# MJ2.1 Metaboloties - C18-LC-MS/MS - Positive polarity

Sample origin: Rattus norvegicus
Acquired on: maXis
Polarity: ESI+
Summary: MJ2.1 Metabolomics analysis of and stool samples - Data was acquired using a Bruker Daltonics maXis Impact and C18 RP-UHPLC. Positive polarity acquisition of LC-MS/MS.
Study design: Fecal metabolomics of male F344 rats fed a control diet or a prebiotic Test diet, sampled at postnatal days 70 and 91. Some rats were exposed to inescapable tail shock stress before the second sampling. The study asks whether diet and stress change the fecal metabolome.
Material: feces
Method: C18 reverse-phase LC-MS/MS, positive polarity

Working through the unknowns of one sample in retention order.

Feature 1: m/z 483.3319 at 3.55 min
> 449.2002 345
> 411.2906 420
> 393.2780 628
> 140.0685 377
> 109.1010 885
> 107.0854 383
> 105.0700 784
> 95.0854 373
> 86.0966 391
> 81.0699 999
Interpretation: Low-mass fragments fit 109.1010 C8H13+, 107.0854 C8H11+, 105.0700 C8H9+, 95.0854 C7H11+, 86.0966 C5H12N+, 81.0699 C6H9+. Often a marker: 86.0966 (leucine or isoleucine immonium); isomers are possible.

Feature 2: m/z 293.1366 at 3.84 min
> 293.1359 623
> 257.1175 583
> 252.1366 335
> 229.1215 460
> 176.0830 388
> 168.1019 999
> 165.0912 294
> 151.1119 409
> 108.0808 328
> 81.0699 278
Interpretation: Precursor loses CH2O2 + H2O to 229.1215. Low-mass fragments fit 165.0912 C10H13O2+, 151.1119 C10H15O+, 108.0808 C7H10N+, 81.0699 C6H9+.

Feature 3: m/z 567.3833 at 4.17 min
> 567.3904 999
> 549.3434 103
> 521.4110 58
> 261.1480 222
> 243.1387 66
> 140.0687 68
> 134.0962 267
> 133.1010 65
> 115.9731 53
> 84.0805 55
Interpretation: Low-mass fragments fit 134.0962 C9H12N+, 133.1010 C10H13+, 84.0805 C5H10N+. Often a marker: 84.0805 (lysine or pipecolate immonium); isomers are possible.

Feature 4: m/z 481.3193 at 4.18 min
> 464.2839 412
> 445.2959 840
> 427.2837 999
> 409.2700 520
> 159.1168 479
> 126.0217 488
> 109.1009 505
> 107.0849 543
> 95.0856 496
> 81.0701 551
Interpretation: Low-mass fragments fit 159.1168 C12H15+, 109.1009 C8H13+, 107.0849 C8H11+, 95.0856 C7H11+, 81.0701 C6H9+.

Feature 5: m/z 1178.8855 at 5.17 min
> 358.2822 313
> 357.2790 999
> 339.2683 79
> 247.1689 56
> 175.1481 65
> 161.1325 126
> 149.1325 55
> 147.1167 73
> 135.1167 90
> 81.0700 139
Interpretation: Low-mass fragments fit 161.1325 C12H17+, 149.1325 C11H17+, 147.1167 C11H15+, 135.1167 C10H15+, 81.0700 C6H9+.

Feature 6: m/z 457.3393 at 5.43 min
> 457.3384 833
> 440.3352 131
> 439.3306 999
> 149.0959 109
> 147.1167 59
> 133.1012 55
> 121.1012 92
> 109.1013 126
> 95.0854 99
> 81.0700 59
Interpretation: Ranked ion formulas (unconfirmed): C26H46N2NaO3+ (score 0.14, explains 86%). Low-mass fragments fit 149.0959 C10H13O+, 147.1167 C11H15+, 133.1012 C10H13+, 121.1012 C9H13+, 109.1013 C8H13+, 95.0854 C7H11+, 81.0700 C6H9+.

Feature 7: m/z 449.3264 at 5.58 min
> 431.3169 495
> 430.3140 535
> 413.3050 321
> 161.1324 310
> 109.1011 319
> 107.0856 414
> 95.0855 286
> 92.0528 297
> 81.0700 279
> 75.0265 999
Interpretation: Likely formula C27H47NO3S ([M+H-H2O]+, ion C27H46NO2S+). What was isolated is the M+1 isotope of that ion.

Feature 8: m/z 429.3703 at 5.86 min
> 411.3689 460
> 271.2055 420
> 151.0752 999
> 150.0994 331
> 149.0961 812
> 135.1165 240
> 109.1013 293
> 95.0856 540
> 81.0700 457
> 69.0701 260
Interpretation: Likely formula C29H48O2 ([M+H]+, ion C29H49O2+). A better scan would help confirm this.
Fragment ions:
69.0701 = C5H9+
81.0700 = C6H9+
95.0856 = C7H11+
109.1013 = C8H13+
135.1165 = C10H15+
149.0961 = C10H13O+
151.0752 = C9H11O2+
271.2055 = C19H27O+ loss of C10H22O
Candidates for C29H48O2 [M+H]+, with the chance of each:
C=C(C)C(CC)CC(O)C(C)C1CCC2C3CC=C4CC(O)CCC4(C)C3CCC12C: 5%
Saringosterol, C=CC(O)(CCC(C)C1CCC2C3CC=C4CC(O)CCC4(C)C3CCC12C)C(C)C: 4%
(3beta,24R,24'R)-fucosterol epoxide, CC(CCC1(C(C)C)OC1C)C1CCC2C3CC=C4CC(O)CCC4(C)C3CCC12C: 4%
other: 87%

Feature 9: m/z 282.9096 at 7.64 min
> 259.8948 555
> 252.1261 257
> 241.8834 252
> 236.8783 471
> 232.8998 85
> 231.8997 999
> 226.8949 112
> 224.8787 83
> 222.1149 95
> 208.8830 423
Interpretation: Reads as inorganic or metal-containing ion.

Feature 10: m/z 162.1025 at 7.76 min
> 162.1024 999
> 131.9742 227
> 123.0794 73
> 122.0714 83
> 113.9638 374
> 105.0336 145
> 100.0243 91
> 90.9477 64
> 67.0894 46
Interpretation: Best ion formula, uncertain: C9H12N3+. This spectrum alone may not be enough to confirm it.

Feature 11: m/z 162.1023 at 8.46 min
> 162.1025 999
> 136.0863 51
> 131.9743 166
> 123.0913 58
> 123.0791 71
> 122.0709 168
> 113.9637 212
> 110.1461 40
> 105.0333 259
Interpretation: Best ion formula, uncertain: C9H12N3+. This spectrum alone may not be enough to confirm it.

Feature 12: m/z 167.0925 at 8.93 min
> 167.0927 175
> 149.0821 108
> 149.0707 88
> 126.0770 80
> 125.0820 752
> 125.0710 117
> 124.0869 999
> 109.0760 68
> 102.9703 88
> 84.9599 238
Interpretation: Likely formula C7H10N4O ([M+H]+, ion C7H11N4O+).
Fragment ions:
109.0760 = C6H9N2+ loss of CH2N2O
124.0869 = C6H10N3+ loss of HNCO
125.0710 = C6H9N2O+ loss of CH2N2
125.0820 = C5H9N4+ loss of C2H2O
149.0821 = C7H9N4+ loss of H2O
167.0927 = C7H11N4O+ (precursor)
Candidates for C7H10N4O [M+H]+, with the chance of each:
N-(2-amino-6-methylpyrimidin-4-yl)acetamide, CC(=O)Nc1cc(C)nc(N)n1: 6%
CC(=O)Nc1nnc(C)c(C)n1 (in silico): 5%
other: 89%
